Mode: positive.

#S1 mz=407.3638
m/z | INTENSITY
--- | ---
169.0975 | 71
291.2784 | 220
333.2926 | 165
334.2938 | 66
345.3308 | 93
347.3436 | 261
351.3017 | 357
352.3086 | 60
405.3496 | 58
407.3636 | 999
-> Ion C25H47N2O2+, likely [M+H]+ of C25H46N2O2; structure open. Elutes at 432 s.
Peak assignments: m/z 169.0975 C8H13N2O2+ | m/z 291.2784 C19H35N2+ (loss of C6H12O2) | m/z 333.2926 C21H37N2O+ (loss of C4H10O) | m/z 347.3436 C23H43N2+ (loss of C2H4O2) | m/z 351.3017 C21H39N2O2+ (loss of C4H8) | m/z 407.3636 C25H47N2O2+ precursor

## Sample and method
Source given for the study: food metagenome
Instrument: maXis
Sample: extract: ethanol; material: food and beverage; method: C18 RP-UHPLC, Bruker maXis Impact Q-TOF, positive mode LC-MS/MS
Data set: Global Foodomics dataset 3500
Tags: food
